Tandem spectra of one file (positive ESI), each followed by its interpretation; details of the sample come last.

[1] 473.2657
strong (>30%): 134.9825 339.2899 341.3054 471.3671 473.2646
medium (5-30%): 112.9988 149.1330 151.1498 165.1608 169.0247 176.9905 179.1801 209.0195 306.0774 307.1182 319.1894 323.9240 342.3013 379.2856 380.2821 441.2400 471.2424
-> Neutral losses: CH4O to 441.2400. No confident formula. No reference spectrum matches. Observed at 11.1 min.

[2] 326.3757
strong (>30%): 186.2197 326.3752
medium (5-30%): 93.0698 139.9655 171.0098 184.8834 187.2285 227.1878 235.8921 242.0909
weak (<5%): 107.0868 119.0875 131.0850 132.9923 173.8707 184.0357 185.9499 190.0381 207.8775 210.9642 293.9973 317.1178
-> Tentatively Didecyl-dimethylammonium, CCCCCCCCCC[N+](C)(C)CCCCCCCCCC or a related isomer (C22H48N, [M]+). Observed at 10.1 min.

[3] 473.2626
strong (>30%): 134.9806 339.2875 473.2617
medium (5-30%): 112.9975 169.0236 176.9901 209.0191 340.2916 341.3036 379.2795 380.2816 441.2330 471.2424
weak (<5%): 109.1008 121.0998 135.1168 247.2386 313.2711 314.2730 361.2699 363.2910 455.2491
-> Tentatively CCCCCCCCC=CCCCCCCCC(=O)OCC(O)COP(=O)(O)OC or a related isomer (C22H43O7P, [M+Na]+). Class: Glycerophospholipids. Estimated probability 0.50. Observed at 10.6 min.
Chance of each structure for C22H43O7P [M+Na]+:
  CCCCCCCCC=CCCCCCCCC(=O)OCC(O)COP(=O)(O)OC: 40%
  (2-methoxy-3-phosphonooxypropyl) (Z)-octadec-9-enoate, CCCCCCCCC=CCCCCCCCC(=O)OCC(COP(=O)(O)O)OC: 27%
  CCCCCCCCC=CCCCCCCCC(=O)OC(CO)COP(=O)(O)OC: 4%
  not listed: 29%
Fragment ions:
  473.2617 C22H43NaO7P+ precursor
  455.2491 C22H41NaO6P+ loss of H2O
  441.2330 C21H39NaO6P+ loss of CH4O
  379.2795 C21H40NaO4+ loss of CH3O3P
  361.2699 C21H38NaO3+ loss of CH5O4P
  341.3036 C21H41O3+ loss of CH2NaO4P
  313.2711 C19H37O3+ loss of C3H6NaO4P
  176.9901 C3H7NaO5P+
  135.1168 C10H15+
  134.9806 CH5NaO4P+
  121.0998 C9H13+
  109.1008 C8H13+

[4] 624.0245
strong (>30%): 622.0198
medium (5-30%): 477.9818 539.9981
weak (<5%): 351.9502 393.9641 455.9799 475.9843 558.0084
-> Reads as inorganic or metal-containing ion. This scan alone may not settle the call. Estimated probability 0.72. Observed at 10.5 min.

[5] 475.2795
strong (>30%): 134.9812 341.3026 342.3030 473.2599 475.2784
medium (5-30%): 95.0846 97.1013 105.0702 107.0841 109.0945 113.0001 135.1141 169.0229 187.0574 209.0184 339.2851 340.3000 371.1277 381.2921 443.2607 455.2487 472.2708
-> Tentative composition C22H45NaO7P+. Another ion of the same compound would help confirm this. Estimated probability 0.72. Observed at 10.3 min.
Fragment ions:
  475.2784 C22H45NaO7P+ precursor
  341.3026 C21H41O3+ loss of CH4NaO4P
  134.9812 CH5NaO4P+
  107.0841 C8H11+
  105.0702 C8H9+
  97.1013 C7H13+
  95.0846 C7H11+

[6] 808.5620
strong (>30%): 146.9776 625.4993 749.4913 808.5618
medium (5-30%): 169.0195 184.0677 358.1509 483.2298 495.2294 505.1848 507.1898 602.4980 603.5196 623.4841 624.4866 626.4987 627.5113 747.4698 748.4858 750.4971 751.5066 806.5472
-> Tentative composition C42H83NO11P+. The call may need more than this one scan. Estimated probability 0.52. Observed at 11.0 min.
Chance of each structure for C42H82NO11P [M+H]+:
  CCCCCCCCCCCCCCCC(=O)OCC(COP(=O)([O-])OCC[N+](C)(C)C)OC(=O)CCCCCCCC1OOC(CCCCCCCC)O1: 15%
  not listed: 85%
Fragment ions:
  808.5618 C42H83NO11P+ precursor
  751.5066 C39H76O11P+ loss of C3H7N
  749.4913 C39H74O11P+ loss of C3H9N
  748.4858 C39H73O11P+•
  625.4993 C37H69O7+ loss of C5H14NO4P
  623.4841 C37H67O7+ loss of C5H16NO4P
  602.4980 C34H68NO7+
  495.2294 C22H40O10P+
  483.2298 C21H40O10P+
  358.1509 C17H27O6P+•

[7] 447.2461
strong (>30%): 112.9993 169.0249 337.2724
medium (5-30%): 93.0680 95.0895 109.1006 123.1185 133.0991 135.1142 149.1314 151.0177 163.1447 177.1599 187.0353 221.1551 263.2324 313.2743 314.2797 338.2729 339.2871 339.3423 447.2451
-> Tentatively CCCCCCCCCCCCCCCC(=O)OCC(O)COP(=O)(O)OC or a related isomer (C20H41O7P, [M+Na]+). Estimated probability 0.53. Observed at 10.1 min.
Chance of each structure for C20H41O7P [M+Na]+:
  CCCCCCCCCCCCCCCC(=O)OCC(O)COP(=O)(O)OC: 53%
  not listed: 47%
Fragment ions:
  447.2451 C20H41NaO7P+ precursor
  339.2871 C19H40NaO3+ loss of CHO4P
  313.2743 C19H37O3+ loss of CH4NaO4P
  263.2324 C16H32NaO+ loss of C4H9O6P
  149.1314 C11H17+
  109.1006 C8H13+

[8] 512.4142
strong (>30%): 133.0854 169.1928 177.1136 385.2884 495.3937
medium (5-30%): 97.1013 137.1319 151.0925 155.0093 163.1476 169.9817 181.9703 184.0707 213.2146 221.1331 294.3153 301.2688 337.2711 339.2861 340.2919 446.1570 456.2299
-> Tentative composition C26H58NO8+. Observed at 9.6 min.

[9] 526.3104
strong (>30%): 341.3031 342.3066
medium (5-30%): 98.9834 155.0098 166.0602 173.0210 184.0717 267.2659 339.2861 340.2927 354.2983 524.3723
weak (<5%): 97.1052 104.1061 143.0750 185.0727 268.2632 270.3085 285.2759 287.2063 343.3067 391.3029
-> Likely the lipid LPS 18:0 (C24H48NO9P, [M+H]+). Estimated probability 0.89. Observed at 9.9 min.
Fragment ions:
  391.3029 C21H43O6+ loss of C3H6NO3P
  354.2983 C21H40NO3+ loss of C3H9O6P
  341.3031 C21H41O3+ loss of C3H8NO6P
  339.2861 C21H39O3+ loss of C3H10NO6P
  285.2759 C18H37O2+
  268.2632 C17H34NO+
  267.2659 C18H35O+
  184.0717 C5H15NO4P+
  155.0098 C3H8O5P+
  104.1061 C5H14NO+
  98.9834 H4O4P+

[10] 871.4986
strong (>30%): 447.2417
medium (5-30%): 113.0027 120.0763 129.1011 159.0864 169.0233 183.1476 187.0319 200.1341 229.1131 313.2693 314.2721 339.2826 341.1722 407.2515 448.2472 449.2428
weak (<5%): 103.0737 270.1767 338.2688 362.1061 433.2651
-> Likely formula C20H41O7P ([2M+Na]+, ion C40H82NaO14P2+). Another ion of the same compound would help confirm this. Estimated probability 0.79. Observed at 10.4 min.
Fragment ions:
  339.2826 C19H40NaO3+
  103.0737 C5H11O2+

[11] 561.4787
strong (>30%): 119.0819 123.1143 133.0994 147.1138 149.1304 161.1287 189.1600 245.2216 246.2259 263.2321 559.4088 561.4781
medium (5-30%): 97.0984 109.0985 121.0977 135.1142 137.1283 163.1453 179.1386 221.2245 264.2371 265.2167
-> No confident formula. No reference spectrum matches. Observed at 11.0 min.

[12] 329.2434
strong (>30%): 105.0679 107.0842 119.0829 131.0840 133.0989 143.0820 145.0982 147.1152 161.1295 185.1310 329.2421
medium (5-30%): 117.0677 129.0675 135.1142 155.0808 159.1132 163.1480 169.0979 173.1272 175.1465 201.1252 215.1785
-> Tentative composition C20H34NaO2+. Estimated probability 0.84. Observed at 10.8 min.
Fragment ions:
  329.2421 C20H34NaO2+ precursor
  215.1785 C16H23+ loss of C4H11NaO2
  201.1252 C12H18NaO+ loss of C8H16O
  175.1465 C13H19+ loss of C7H15NaO2
  163.1480 C12H19+ loss of C8H15NaO2
  147.1152 C11H15+ loss of C9H19NaO2
  131.0840 C10H11+ loss of C10H23NaO2
  107.0842 C8H11+

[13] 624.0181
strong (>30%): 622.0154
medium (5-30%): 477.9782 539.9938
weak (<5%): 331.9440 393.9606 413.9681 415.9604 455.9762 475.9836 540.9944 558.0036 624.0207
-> Reads as inorganic or metal-containing ion. Estimated probability 0.80. Observed at 10.5 min.

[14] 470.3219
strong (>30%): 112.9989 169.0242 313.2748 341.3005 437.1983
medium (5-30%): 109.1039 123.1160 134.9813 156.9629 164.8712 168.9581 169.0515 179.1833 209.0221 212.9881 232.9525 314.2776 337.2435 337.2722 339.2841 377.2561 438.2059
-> Tentative composition C22H49NO7P+. Observed at 10.3 min.

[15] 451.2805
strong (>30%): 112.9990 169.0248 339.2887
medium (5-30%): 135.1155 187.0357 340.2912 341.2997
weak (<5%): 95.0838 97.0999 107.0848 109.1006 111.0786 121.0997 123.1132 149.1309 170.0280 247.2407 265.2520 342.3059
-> Tentatively CCCCCCCCC=CCCCCCCCC(=O)OCC(O)COP(=O)(O)OC or a related isomer (C22H43O7P, [M+H]+). Estimated probability 0.66. Observed at 10.7 min.
Chance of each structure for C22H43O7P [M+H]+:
  CCCCCCCCC=CCCCCCCCC(=O)OCC(O)COP(=O)(O)OC: 66%
  CCCCCCCCC=CCCCCCCCC(=O)OC(CO)COP(=O)(O)OC: 7%
  not listed: 27%
Fragment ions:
  339.2887 C21H39O3+ loss of CH5O4P
  187.0357 C4H12O6P+
  169.0248 C4H10O5P+
  135.1155 C10H15+
  121.0997 C9H13+
  112.9990 CH6O4P+
  109.1006 C8H13+
  95.0838 C7H11+

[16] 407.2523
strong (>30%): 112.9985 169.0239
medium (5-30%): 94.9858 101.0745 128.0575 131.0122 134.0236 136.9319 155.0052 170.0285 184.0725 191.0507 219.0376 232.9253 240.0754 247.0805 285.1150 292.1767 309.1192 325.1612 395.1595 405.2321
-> Tentative composition C20H40O6P+. This scan alone may not settle the call. Observed at 10.1 min.

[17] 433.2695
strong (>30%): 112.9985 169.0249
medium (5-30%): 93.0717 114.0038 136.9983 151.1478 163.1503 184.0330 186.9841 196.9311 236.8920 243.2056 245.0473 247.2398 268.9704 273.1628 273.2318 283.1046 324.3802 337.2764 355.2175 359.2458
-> Tentative composition C22H42O6P+. This scan alone may not settle the call. Estimated probability 0.77. Observed at 10.2 min.
Chance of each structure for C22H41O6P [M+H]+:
  CCCCCCCCC=CCCCCCCCC(=O)OCC1COP(=O)(OC)O1: 15%
  CCCCCCCCC=CCCCCCCCC(=O)OC1CP(=O)(O)OCC1O: 5%
  not listed: 80%
Fragment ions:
  247.2398 C18H31+ loss of C4H11O6P
  169.0249 C4H10O5P+
  151.1478 C11H19+
  136.9983 C3H6O4P+
  112.9985 CH6O4P+

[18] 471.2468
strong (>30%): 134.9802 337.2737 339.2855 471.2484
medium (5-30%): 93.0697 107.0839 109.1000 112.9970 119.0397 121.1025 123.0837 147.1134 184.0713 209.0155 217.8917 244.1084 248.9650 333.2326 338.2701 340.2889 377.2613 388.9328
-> Tentatively CCCCCC=CCC=CCCCCCCCC(=O)OCC(O)COP(=O)(O)OC or a related isomer (C22H41O7P, [M+Na]+). Class: Glycerophospholipids. Another ion of the same compound would help confirm this. Estimated probability 0.51. Observed at 9.8 min.
Fragment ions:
  471.2484 C22H41NaO7P+ precursor
  377.2613 C21H38NaO4+ loss of CH3O3P
  337.2737 C21H37O3+ loss of CH4NaO4P
  244.1084 C15H16O3+•
  184.0713 C9H12O4+•
  134.9802 CH5NaO4P+
  109.1000 C8H13+
  107.0839 C8H11+
  93.0697 C7H9+

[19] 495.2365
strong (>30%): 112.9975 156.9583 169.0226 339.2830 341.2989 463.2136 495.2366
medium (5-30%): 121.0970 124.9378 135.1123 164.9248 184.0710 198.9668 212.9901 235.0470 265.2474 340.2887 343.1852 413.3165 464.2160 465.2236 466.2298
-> Neutral losses: CH2O to 465.2236. Small ions: 169.0226 C6H5N2O4+. No confident formula. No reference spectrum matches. Observed at 10.9 min.

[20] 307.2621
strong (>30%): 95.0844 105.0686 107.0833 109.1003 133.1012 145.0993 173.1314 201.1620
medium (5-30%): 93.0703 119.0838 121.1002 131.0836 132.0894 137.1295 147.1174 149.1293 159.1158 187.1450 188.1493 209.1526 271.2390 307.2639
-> Likely formula C20H34O2 ([M+H]+, ion C20H35O2+). This scan alone may not settle the call. Estimated probability 0.78. Observed at 11.3 min.
Fragment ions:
  307.2639 C20H35O2+ precursor
  271.2390 C20H31+ loss of 2 H2O
  209.1526 C13H21O2+ loss of C7H14
  159.1158 C12H15+ loss of C8H20O2
  145.0993 C11H13+ loss of C9H22O2
  133.1012 C10H13+ loss of C10H22O2
  131.0836 C10H11+ loss of C10H24O2
  121.1002 C9H13+ loss of C11H22O2
  119.0838 C9H11+ loss of C11H24O2
  109.1003 C8H13+ loss of C12H22O2
  105.0686 C8H9+
  95.0844 C7H11+
  93.0703 C7H9+

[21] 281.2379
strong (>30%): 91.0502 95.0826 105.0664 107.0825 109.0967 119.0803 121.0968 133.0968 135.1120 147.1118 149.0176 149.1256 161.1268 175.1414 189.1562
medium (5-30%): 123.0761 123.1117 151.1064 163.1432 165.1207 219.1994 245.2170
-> Neutral losses: 2 H2O to 245.2170. No confident formula. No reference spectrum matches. Observed at 10.9 min.

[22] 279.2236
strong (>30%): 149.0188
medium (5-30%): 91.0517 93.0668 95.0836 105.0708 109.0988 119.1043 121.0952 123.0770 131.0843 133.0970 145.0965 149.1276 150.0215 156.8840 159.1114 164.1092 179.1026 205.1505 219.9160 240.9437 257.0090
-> No confident formula. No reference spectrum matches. Observed at 10.4 min.

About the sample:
Organism: Homo sapiens
MS platform: maXis
This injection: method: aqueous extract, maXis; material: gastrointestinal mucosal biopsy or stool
Data set: Human dataset
Accession: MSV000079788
